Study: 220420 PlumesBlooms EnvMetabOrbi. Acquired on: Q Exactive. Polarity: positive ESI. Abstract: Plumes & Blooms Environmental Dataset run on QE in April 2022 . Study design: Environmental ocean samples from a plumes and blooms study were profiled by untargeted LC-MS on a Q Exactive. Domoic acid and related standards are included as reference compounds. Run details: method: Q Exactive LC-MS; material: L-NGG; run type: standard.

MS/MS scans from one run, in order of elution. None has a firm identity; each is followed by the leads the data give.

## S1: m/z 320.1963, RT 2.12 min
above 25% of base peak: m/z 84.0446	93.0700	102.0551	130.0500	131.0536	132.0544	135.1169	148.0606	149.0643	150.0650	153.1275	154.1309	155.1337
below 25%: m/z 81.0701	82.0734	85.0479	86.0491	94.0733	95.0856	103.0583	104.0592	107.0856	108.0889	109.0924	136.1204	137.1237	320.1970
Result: Fragments with one fitting formula: 153.1275 C10H17O+, 135.1169 C10H15+, 107.0856 C8H11+, 102.0551 C4H8NO2+, 95.0856 C7H11+, 93.0700 C7H9+, 84.0446 C4H6NO+, 81.0701 C6H9+. Often a marker: 84.0446 (glutamate or glutamine fragment); isomers are possible.

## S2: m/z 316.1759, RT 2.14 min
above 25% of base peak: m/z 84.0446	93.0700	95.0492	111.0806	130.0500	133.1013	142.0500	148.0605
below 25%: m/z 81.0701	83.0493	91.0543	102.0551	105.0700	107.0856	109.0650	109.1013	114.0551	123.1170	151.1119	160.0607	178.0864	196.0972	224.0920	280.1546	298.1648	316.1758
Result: C15H26NO6+; most likely C15H25NO6 as [M+H]+. No structure assigned. Likely class: Carboxylic acids and derivatives. (p = 0.80).
Fragment ions: 81.0701 C6H9+ | 83.0493 C5H7O+ | 84.0446 C4H6NO+ | 91.0543 C7H7+ | 93.0700 C7H9+ | 95.0492 C6H7O+ | 102.0551 C4H8NO2+ | 105.0700 C8H9+ | 107.0856 C8H11+ | 109.0650 C7H9O+ | 109.1013 C8H13+ | 111.0806 C7H11O+ | 114.0551 C5H8NO2+ | 123.1170 C9H15+ | 133.1013 C10H13+ | 148.0605 C5H10NO4+ | 151.1119 C10H15O+ | 160.0607 C6H10NO4+ | 196.0972 C10H14NO3+ | 280.1546 C15H22NO4+ | 298.1648 C15H24NO5+ | 316.1758 precursor

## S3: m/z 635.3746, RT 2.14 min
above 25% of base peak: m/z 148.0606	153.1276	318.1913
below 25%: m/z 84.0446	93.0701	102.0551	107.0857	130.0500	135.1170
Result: C30H55N2O12+; most likely C15H27NO6 as [2M+H]+. No structure assigned. Another ion of the same compound would help confirm this. (p = 0.74).
Fragment ions: 84.0446 C4H6NO+ | 93.0701 C7H9+ | 102.0551 C4H8NO2+ | 107.0857 C8H11+ | 135.1170 C10H15+ | 148.0606 C5H10NO4+ | 153.1276 C10H17O+ | 318.1913 C15H28NO6+

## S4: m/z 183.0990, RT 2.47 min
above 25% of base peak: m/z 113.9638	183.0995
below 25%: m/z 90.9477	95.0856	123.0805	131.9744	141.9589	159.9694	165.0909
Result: Best ion formula, uncertain: C6H11N6O+. This spectrum alone may not be enough to confirm it. Much of the strong signal is not assigned to this ion.

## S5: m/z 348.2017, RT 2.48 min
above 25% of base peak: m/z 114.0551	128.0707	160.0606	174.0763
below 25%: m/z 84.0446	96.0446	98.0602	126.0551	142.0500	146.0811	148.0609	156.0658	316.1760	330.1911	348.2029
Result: C16H30NO7+; most likely C16H29NO7 as [M+H]+. No structure assigned. (p = 0.83).
Fragment ions: 84.0446 C4H6NO+ | 96.0446 C5H6NO+ | 98.0602 C5H8NO+ | 114.0551 C5H8NO2+ | 126.0551 C6H8NO2+ | 128.0707 C6H10NO2+ | 146.0811 C6H12NO3+ | 148.0609 C5H10NO4+ | 156.0658 C7H10NO3+ | 160.0606 C6H10NO4+ | 174.0763 C7H12NO4+ | 316.1760 C15H26NO6+ | 330.1911 C16H28NO6+ | 348.2029 precursor

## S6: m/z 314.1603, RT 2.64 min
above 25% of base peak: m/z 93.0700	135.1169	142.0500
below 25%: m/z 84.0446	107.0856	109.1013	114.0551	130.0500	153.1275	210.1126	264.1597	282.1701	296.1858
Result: Best ion formula, uncertain: C15H24NO6+. Another ion of the same compound would help confirm this. (p = 0.85).
Fragment ions: 84.0446 C4H6NO+ | 93.0700 C7H9+ | 107.0856 C8H11+ | 109.1013 C8H13+ | 114.0551 C5H8NO2+ | 135.1169 C10H15+ | 153.1275 C10H17O+ | 210.1126 C11H16NO3+

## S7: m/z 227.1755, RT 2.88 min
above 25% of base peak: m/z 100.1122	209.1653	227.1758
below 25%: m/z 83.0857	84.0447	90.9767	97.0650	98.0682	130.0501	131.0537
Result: C12H23N2O2+; most likely C12H22N2O2 as [M+H]+. No structure assigned. (p = 0.82).
Fragment ions: 83.0857 C6H11+ | 84.0447 C4H6NO+ | 97.0650 C6H9O+ | 100.1122 C6H14N+ | 209.1653 C12H21N2O+ | 227.1758 precursor
Candidates for C12H22N2O2 [M+H]+, with the chance of each: 1,8-diazacyclotetradecane-2,7-dione, O=C1CCCCC(=O)NCCCCCCN1 59% | something else 41%

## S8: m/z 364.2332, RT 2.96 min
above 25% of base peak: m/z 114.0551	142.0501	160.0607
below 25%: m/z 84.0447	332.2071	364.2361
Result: Best ion formula, uncertain: C17H34NO7+. Likely class: Carboxylic acids and derivatives. (p = 0.80).
Fragment ions: 84.0447 C4H6NO+ | 114.0551 C5H8NO2+ | 160.0607 C6H10NO4+ | 332.2071 C16H30NO6+ | 364.2361 precursor

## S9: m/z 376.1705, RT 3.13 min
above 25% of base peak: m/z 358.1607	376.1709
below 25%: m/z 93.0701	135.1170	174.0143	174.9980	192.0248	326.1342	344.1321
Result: Mass differences fit H2O to 358.1607. Fragments with one fitting formula: 135.1170 C10H15+.

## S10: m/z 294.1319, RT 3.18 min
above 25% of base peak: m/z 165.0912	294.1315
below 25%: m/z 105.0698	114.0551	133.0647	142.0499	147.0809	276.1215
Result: Mass differences fit H2O to 276.1215. Fragments with one fitting formula: 105.0698 C8H9+. Ranked ion formulas (unconfirmed): C13H21NNaO5+ 0.43.

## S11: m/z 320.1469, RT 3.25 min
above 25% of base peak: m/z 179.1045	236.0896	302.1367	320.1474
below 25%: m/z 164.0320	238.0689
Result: Best ion formula, uncertain: C15H23NNaO5+. (p = 0.68).
Fragment ions: 164.0320 C6H7NNaO3+ | 179.1045 C9H16NaO2+ | 236.0896 C10H15NNaO4+ | 238.0689 C9H13NNaO5+ | 302.1367 C15H21NNaO4+ | 320.1474 precursor

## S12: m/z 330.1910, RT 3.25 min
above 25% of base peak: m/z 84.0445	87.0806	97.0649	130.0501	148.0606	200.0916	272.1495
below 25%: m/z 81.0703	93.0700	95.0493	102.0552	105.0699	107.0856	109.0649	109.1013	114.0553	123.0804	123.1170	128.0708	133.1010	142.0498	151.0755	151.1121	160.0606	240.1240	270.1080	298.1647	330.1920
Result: C16H28NO6+; most likely C16H27NO6 as [M+H]+. No structure assigned. Likely class: Carboxylic acids and derivatives. (p = 0.83).
Fragment ions: 81.0703 C6H9+ | 84.0445 C4H6NO+ | 87.0806 C5H11O+ | 93.0700 C7H9+ | 95.0493 C6H7O+ | 97.0649 C6H9O+ | 102.0552 C4H8NO2+ | 105.0699 C8H9+ | 107.0856 C8H11+ | 109.0649 C7H9O+ | 109.1013 C8H13+ | 114.0553 C5H8NO2+ | 123.0804 C8H11O+ | 123.1170 C9H15+ | 128.0708 C6H10NO2+ | 133.1010 C10H13+ | 148.0606 C5H10NO4+ | 151.0755 C9H11O2+ | 151.1121 C10H15O+ | 160.0606 C6H10NO4+ | 200.0916 C9H14NO4+ | 240.1240 C12H18NO4+ | 272.1495 C13H22NO5+ | 298.1647 C15H24NO5+ | 330.1920 precursor

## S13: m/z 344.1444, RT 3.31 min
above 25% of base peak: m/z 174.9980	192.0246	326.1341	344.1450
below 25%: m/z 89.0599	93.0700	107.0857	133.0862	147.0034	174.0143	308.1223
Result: Mass differences fit H2O to 326.1341. Fragments with one fitting formula: 133.0862 C6H13O3+, 107.0857 C8H11+, 93.0700 C7H9+, 89.0599 C4H9O2+. Ranked ion formulas (unconfirmed): C17H27ClNO2S+ 0.17; C16H27NO3PS+ 0.09.

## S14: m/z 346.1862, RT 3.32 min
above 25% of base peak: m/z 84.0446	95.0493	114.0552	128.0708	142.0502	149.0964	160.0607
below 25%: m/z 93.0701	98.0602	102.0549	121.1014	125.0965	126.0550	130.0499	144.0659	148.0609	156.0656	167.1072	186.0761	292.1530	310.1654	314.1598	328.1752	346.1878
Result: C16H28NO7+; most likely C16H27NO7 as [M+H]+. No structure assigned. Likely class: Carboxylic acids and derivatives. (p = 0.83).
Fragment ions: 84.0446 C4H6NO+ | 93.0701 C7H9+ | 95.0493 C6H7O+ | 98.0602 C5H8NO+ | 102.0549 C4H8NO2+ | 114.0552 C5H8NO2+ | 121.1014 C9H13+ | 125.0965 C8H13O+ | 126.0550 C6H8NO2+ | 128.0708 C6H10NO2+ | 144.0659 C6H10NO3+ | 148.0609 C5H10NO4+ | 149.0964 C10H13O+ | 156.0656 C7H10NO3+ | 160.0607 C6H10NO4+ | 167.1072 C10H15O2+ | 186.0761 C8H12NO4+ | 310.1654 C16H24NO5+ | 314.1598 C15H24NO6+ | 328.1752 C16H26NO6+ | 346.1878 precursor

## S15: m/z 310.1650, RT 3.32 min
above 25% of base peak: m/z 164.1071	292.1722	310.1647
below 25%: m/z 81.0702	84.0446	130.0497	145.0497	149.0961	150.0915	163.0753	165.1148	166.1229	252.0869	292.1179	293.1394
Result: Best ion formula, uncertain: C16H24NO5+. A better scan would help confirm this.

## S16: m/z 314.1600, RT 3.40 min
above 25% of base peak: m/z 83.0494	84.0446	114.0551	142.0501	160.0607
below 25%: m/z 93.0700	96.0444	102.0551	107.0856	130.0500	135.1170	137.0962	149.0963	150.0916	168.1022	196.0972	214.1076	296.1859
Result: Likely CC(=CCNC(CCC(=O)O)C(=O)O)CCC=C(C)C(=O)O or a close isomer (C15H23NO6, [M+H]+). Likely class: Carboxylic acids and derivatives. (p = 0.73).
Fragment ions: 83.0494 C5H7O+ | 84.0446 C4H6NO+ | 93.0700 C7H9+ | 96.0444 C5H6NO+ | 102.0551 C4H8NO2+ | 107.0856 C8H11+ | 114.0551 C5H8NO2+ | 135.1170 C10H15+ | 137.0962 C9H13O+ | 149.0963 C10H13O+ | 150.0916 C9H12NO+ | 160.0607 C6H10NO4+ | 168.1022 C9H14NO2+ | 196.0972 C10H14NO3+ | 214.1076 C10H16NO4+
Candidates for C15H23NO6 [M+H]+, with the chance of each: CC(=CCNC(CCC(=O)O)C(=O)O)CCC=C(C)C(=O)O 44% | something else 56%

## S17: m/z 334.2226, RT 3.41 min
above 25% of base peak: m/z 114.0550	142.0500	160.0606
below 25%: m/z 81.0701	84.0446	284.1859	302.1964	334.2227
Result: C16H32NO6+; most likely C16H31NO6 as [M+H]+. No structure assigned. Likely class: Carboxylic acids and derivatives. (p = 0.83).
Fragment ions: 81.0701 C6H9+ | 84.0446 C4H6NO+ | 114.0550 C5H8NO2+ | 160.0606 C6H10NO4+ | 284.1859 C15H26NO4+ | 302.1964 C15H28NO5+ | 334.2227 precursor

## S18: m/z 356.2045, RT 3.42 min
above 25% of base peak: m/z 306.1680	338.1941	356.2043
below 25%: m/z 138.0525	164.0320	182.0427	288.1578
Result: Best ion formula, uncertain: C16H31NNaO6+. (p = 0.79).
Fragment ions: 138.0525 C5H9NNaO2+ | 182.0427 C6H9NNaO4+ | 338.1941 C16H29NNaO5+ | 356.2043 precursor

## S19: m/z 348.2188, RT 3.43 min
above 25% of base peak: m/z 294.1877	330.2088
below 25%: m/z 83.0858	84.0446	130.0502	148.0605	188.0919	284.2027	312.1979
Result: Mass differences fit H2O to 330.2088, 2 H2O to 312.1979, 3 H2O to 294.1877. Fragments with one fitting formula: 148.0605 C5H10NO4+, 84.0446 C4H6NO+, 83.0858 C6H11+.
